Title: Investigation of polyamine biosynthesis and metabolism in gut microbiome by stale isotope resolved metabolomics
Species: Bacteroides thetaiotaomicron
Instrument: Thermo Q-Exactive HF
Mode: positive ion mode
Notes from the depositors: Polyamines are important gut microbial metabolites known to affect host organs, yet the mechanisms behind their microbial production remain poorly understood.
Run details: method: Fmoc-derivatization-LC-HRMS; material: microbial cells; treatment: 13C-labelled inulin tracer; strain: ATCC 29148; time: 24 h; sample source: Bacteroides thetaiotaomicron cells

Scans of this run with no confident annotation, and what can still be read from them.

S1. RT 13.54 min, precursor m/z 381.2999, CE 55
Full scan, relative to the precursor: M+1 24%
69.0706/100% C5H9+,55.0551/96% C4H7+,81.0705/72% C6H9+,95.0861/68% C7H11+,67.0550/63% C5H7+,121.0652/55% C8H9O+,83.0862/50% C6H11+,57.0707/38% C4H9+
93.0705/36% C7H9+,304.8726/29%
Tentative composition C23H41O4+.

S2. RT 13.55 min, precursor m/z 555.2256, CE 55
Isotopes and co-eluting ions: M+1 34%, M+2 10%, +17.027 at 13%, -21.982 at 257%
179.0858/100% C14H11+,178.0777/43% C14H10+•,283.2635/17%,88.0763/14% C4H10NO+,102.0919/11% C5H12NO+,57.0707/10% C4H9+,298.3104/10%,304.8754/9%
311.2951/8%,70.0660/7% C4H8N+
Likely formula C34H32N2O4 ([M+Na]+, ion C34H32N2NaO4+). This ion alone may not settle the call. Confidence 0.87.

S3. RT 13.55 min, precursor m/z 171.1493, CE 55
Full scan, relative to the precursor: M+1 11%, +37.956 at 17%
72.0451/100% C3H6NO+ (loss of C6H13N),89.0715/41% C3H9N2O+ (loss of C6H10),83.0861/32% C6H11+ (loss of C3H8N2O),93.0579/25% C6H7N+•,55.0551/23% C4H7+,92.0500/16% C6H6N+ (loss of C3H13NO),171.1494/14% C9H19N2O+ precursor,144.0811/8%
70.0658/7% C4H8N+,148.9772/7%
Likely formula C9H18N2O ([M+H]+, ion C9H19N2O+). Confidence 0.87.
Chance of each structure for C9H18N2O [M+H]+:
- 3-Cyclohexyl-1,1-dimethylurea, CN(C)C(=O)NC1CCCCC1 0.17
- none of these 0.83

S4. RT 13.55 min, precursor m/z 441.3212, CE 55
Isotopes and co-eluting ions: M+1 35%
95.0861/100% C7H11+,81.0705/94% C6H9+,69.0706/58% C5H9+,55.0550/58% C4H7+,67.0550/55% C5H7+,93.0704/49% C7H9+,121.1014/47% C9H13+,107.0860/46% C8H11+
83.0861/42% C6H11+,178.0775/38% C14H10+•
Likely formula C25H44O6 ([M+H]+, ion C25H45O6+). Confidence 0.81.

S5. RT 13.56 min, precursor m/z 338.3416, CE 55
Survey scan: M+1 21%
69.0706/100% C5H9+,55.0551/73% C4H7+,57.0707/66% C4H9+,83.0862/66% C6H11+,95.0859/61% C7H11+,81.0705/59% C6H9+,67.0550/53% C5H7+,304.8725/34%
71.0863/33% C5H11+,97.1017/31% C7H13+
A weak lead: FA 22:1 amide, C22H43NO, [M+H]+. Confidence 0.53.

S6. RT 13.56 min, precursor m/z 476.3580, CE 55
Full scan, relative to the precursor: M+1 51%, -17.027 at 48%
203.0639/100%,179.0860/97% C14H11+,304.8735/91%,251.0465/67%,117.0549/63% C5H9O3+,252.0501/52%,81.0705/51% C6H9+,178.0779/50% C14H10+•
67.0550/41% C5H7+,95.0859/39% C7H11+
Likely formula C25H46O7 ([M+NH4]+, ion C25H50NO7+). A better scan would help confirm this. Confidence 0.92.

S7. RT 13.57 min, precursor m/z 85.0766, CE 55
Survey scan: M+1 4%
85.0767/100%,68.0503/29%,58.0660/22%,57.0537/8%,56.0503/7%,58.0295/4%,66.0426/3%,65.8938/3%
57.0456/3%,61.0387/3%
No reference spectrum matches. No formula scored well. Mass differences fit NH3 to 68.0503, HCN to 58.0660, C2H4 to 57.0456.

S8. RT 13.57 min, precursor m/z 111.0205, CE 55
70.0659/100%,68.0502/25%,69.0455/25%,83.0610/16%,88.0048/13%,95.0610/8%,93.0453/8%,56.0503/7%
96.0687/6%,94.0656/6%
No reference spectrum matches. No formula scored well. The spectrum may be mixed.

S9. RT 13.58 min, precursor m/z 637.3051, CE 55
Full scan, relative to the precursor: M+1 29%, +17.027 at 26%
83.0498/100% C5H7O+,147.1169/87% C11H15+,337.0236/86%,57.0707/52% C4H9+,175.0157/25% C6H8O4P+,151.0156/23% C4H8O4P+,141.0699/22% C11H9+,91.0548/21% C7H7+
159.0806/20% C11H11O+,227.0470/18% C10H12O4P+
Tentative composition C33H51O8P2+. Confidence 0.66.
Chance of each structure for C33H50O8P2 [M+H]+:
- CC(C)(C)c1ccc(OP2(=O)OCC3(CO2)COP(=O)(Oc2ccc(C(C)(C)C)cc2C(C)(C)C)OC3)c(C(C)(C)C)c1 0.49
- none of these 0.51

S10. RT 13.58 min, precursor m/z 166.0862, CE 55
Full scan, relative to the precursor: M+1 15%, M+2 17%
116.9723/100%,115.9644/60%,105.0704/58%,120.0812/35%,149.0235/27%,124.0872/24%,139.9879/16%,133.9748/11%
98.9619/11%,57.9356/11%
Likely formula C9H11NO2 ([M+H]+, ion C9H12NO2+). Much of the strong signal is not assigned to this ion.

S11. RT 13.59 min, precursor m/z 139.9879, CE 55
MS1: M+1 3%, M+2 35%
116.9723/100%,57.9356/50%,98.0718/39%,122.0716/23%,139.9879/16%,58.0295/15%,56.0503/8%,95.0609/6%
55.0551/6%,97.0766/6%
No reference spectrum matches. No formula scored well.

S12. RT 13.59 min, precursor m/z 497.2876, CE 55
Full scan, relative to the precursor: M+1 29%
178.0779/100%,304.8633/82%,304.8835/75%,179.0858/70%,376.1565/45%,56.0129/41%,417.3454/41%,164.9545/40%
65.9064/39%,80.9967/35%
Composition C25H46KO7+; not identified further. This ion alone may not settle the call. Much of the strong signal is not assigned to this ion.

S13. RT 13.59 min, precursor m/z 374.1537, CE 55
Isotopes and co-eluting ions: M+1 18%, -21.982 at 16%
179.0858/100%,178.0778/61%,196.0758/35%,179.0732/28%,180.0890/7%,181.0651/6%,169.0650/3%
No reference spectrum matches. Tentative formulas, best first: C19H24N3O3S+ (score 0.70, explains 82%). If right, neutral C19H23N3O3S, [M+H]+.

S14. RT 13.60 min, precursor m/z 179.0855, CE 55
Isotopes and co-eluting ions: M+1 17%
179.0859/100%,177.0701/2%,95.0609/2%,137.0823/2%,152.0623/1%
Composition C14H11+; not identified further. Possibly formed in the source.

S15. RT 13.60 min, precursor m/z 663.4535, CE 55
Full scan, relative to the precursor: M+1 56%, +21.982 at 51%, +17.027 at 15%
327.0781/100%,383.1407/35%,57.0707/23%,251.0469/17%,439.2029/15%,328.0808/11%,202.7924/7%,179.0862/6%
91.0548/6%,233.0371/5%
Likely formula C42H63O4P ([M+H]+, ion C42H64O4P+).

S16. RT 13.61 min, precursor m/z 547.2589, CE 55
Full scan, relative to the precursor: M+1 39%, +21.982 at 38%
179.0857/100% C14H11+,178.0778/39% C14H10+•,86.0971/11% C5H12N+,180.0890/7%,69.0706/5% C5H9+
Tentative composition C35H35N2O4+. Confidence 0.87.

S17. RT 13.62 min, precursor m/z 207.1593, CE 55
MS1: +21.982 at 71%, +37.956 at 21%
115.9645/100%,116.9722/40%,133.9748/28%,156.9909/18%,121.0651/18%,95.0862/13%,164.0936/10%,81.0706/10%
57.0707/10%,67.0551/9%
Tentative composition C10H23O4+. This spectrum alone may not be enough to confirm it. Much of the strong signal is not assigned to this ion.

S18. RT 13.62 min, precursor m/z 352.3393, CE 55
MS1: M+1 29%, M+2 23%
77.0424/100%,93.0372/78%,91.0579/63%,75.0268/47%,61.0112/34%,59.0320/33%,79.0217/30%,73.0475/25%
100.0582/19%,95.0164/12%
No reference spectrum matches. No formula scored well.

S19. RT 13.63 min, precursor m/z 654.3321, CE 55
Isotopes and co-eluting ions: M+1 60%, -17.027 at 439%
337.0238/100%,147.1169/71% C11H15+,83.0499/67% C5H7O+,57.0707/50% C4H9+,179.0860/29% C14H11+,175.0157/28% C6H8O4P+,227.0464/22%,178.0784/21%
119.0858/20% C9H11+,181.0263/19% C5H10O5P+
Tentative composition C33H54NO8P2+. A better scan would help confirm this. Confidence 0.73.

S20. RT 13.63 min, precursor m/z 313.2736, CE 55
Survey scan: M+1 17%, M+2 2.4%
57.0707/100% C4H9+,71.0863/49% C5H11+,57.0343/38% C3H5O+,95.0861/35% C7H11+,81.0705/22% C6H9+,85.1019/21% C6H13+,67.0550/17% C5H7+,55.0551/16% C4H7+
69.0706/16% C5H9+,202.1957/15%
A weak lead: MG 16:0, C19H38O4, [M+H-H2O]+. Confidence 0.67.

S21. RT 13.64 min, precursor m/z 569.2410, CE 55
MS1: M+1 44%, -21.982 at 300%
179.0859/100% C14H11+,203.1663/46%,178.0775/39% C14H10+•,304.8774/35%,102.0918/17% C5H12NO+,254.9633/17%,81.0704/16% C6H9+,240.9834/12%
474.7559/10%,283.2633/10%
Likely formula C35H34N2O4 ([M+Na]+, ion C35H34N2NaO4+). This ion alone may not settle the call. Confidence 0.81.

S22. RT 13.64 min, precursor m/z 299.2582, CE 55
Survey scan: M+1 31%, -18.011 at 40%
57.0707/100% C4H9+,203.0584/94%,71.0862/56% C5H11+,95.0861/56% C7H11+,67.0551/47% C5H7+,57.0343/47% C3H5O+,81.0706/44% C6H9+,69.0706/26% C5H9+
85.1016/22% C6H13+,65.9209/15%
Probably MG 15:0, C18H36O4, as [M+H-H2O]+. Confidence 0.77.

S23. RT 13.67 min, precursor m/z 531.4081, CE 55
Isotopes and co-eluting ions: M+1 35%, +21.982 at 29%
105.0010/100% C3H5O2S+,119.0859/36% C9H11+,57.0707/35% C4H9+,73.0292/27% C3H5O2+,77.0063/20% C2H5OS+,71.0863/18% C5H11+,55.0187/11% C3H3O+,58.9959/8% C2H3S+
85.1019/6% C6H13+,69.0707/6% C5H9+
Likely CCCCCCCCCCCCOC(=O)CCSCCC(=O)OCCCCCCC(O)CCCCC or a close isomer (C30H58O5S, [M+H]+). Confidence 0.84.
Chance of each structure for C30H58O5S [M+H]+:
- Didodecyl 3,3'-sulphinylbispropionate, CCCCCCCCCCCCOC(=O)CC[S+]([O-])CCC(=O)OCCCCCCCCCCCC 0.30
- CCCCCCCCCCCCOC(=O)CCSCCC(=O)OCCCCCCC(O)CCCCC 0.05
- CCCCCCCCCCCCOC(=O)CCSCC(O)C(=O)OCCCCCCCCCCCC 0.04
- CC(C)CCCCCCCCCOC(=O)CC[S+]([O-])CCC(=O)OCCCCCCCCCC(C)C (in silico) 0.03
- CCCCCCCCCCCCOC(=O)CCSCCC(=O)OCCCCCCCCCCCCO (in silico) 0.03
- none of these 0.55

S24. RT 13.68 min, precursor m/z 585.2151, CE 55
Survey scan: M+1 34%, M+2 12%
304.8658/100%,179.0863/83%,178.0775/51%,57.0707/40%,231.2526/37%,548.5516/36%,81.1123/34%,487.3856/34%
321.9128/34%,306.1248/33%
Tentative composition C35H34KN2O4+. This ion alone may not settle the call. Much of the strong signal is not assigned to this ion.

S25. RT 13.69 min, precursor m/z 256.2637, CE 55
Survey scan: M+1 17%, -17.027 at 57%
256.2636/100% C16H34NO+ precursor,88.0763/73% C4H10NO+,57.0707/54% C4H9+,102.0919/42% C5H12NO+,74.0608/24% C3H8NO+,71.0863/19% C5H11+,116.1074/16% C6H14NO+,69.0706/14% C5H9+
55.0551/13% C4H7+,95.0860/10% C7H11+
Likely Palmitamide, CCCCCCCCCCCCCCCC(N)=O or a close isomer (C16H33NO, [M+H]+). Confidence 0.87.
Chance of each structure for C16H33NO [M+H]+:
- Palmitamide, CCCCCCCCCCCCCCCC(N)=O 0.87
- none of these 0.13

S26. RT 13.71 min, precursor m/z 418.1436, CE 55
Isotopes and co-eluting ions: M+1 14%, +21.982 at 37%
179.0858/100% C14H11+,178.0780/77% C14H10+•,196.0759/41% C13H10NO+,202.2499/33%,169.0651/11% C12H9O+,304.8616/11%,178.0653/10% C13H8N+,304.8829/10%
251.0475/7%,197.0800/6%
Likely formula C28H19NO3 ([M+H]+, ion C28H20NO3+). Confidence 0.81.

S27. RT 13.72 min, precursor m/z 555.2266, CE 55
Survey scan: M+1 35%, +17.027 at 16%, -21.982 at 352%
179.0858/100% C14H11+,178.0778/55% C14H10+•,57.0708/34% C4H9+,283.2635/23%,102.0919/18% C5H12NO+,208.0012/16%,88.0763/16% C4H10NO+,81.0706/14% C6H9+
71.0864/14% C5H11+,70.0659/14% C4H8N+
Likely formula C34H32N2O4 ([M+Na]+, ion C34H32N2NaO4+). This ion alone may not settle the call. Confidence 0.84.

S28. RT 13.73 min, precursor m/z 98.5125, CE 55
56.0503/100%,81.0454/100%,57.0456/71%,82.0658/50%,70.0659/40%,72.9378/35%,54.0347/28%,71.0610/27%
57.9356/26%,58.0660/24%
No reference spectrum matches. No formula scored well.

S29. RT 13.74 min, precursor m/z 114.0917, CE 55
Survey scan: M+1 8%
114.0917/100% C6H12NO+ precursor,72.9379/19%,79.0549/15% C6H7+ (loss of H2O + NH3),96.0813/13% C6H10N+ (loss of H2O),69.0706/12% C5H9+ (loss of CH3NO),72.0815/12% C4H10N+ (loss of C2H2O),90.9483/10%,70.0659/6% C4H8N+ (loss of C2H4O)
55.0551/5% C4H7+ (loss of C2H5NO),73.0767/4%
Likely formula C6H11NO ([M+H]+, ion C6H12NO+). Confidence 0.75.
Chance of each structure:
- Caprolactam, OC1=NCCCCC1 as [M+H]+ 0.12
- Aminocaproic acid, NCCCCCC(=O)O as [M+H-H2O]+ 0.04
- Leucine, CC(C)CC(N)C(=O)O as [M+H-H2O]+ 0.04
- 3-iminohexan-2-one, CCCC(=N)C(C)=O as [M+H]+ 0.03
- none of these 0.77

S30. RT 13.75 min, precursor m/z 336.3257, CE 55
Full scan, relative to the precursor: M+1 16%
81.0706/100% C6H9+,95.0861/79% C7H11+,55.0551/77% C4H7+,69.0706/74% C5H9+,67.0550/74% C5H7+,203.0220/72%,179.0855/57%,304.8751/44%
109.1017/40% C8H13+,83.0863/38% C6H11+
Tentative composition C22H42NO+. This ion alone may not settle the call. Confidence 0.63.

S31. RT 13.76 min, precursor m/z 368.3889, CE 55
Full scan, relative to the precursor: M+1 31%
368.3889/100% C24H50NO+ precursor,130.1592/72% C8H20N+,57.0707/59% C4H9+,312.3265/53% C20H42NO+ (loss of C4H8),88.0763/37% C4H10NO+,256.2636/30% C16H34NO+,102.0916/24% C5H12NO+,71.0862/22% C5H11+
179.0858/20%,69.0706/19% C5H9+
Tentatively N-dodecyldodecanamide, CCCCCCCCCCCCNC(=O)CCCCCCCCCCC or a related isomer (C24H49NO, [M+H]+). Class: Fatty Acyls. Confidence 0.51.

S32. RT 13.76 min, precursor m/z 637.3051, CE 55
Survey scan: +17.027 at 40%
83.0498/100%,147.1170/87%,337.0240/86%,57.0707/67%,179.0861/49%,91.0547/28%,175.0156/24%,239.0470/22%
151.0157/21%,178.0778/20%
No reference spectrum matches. No formula scored well. By mass alone: 147.1170 C11H15+, 91.0547 C7H7+, 83.0498 C5H7O+. Commonly read as 91.0547 (benzyl or tropylium), though other structures fit.

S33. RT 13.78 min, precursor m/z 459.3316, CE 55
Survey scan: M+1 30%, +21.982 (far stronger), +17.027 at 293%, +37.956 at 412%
179.0864/100% C14H11+,117.0550/84% C5H9O3+,178.0777/80% C14H10+•,69.0707/60% C5H9+,95.0862/58% C7H11+,81.0706/56% C6H9+,57.0344/52% C3H5O+,83.0863/48% C6H11+
67.0551/42% C5H7+,55.0551/39% C4H7+
Tentative composition C25H47O7+. This ion alone may not settle the call. Confidence 0.85.

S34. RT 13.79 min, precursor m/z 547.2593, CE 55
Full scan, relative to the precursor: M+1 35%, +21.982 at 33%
179.0857/100% C14H11+,178.0779/40% C14H10+•,86.0971/11% C5H12N+,180.0890/7%,69.0706/5% C5H9+
Tentative composition C35H35N2O4+. Confidence 0.87.
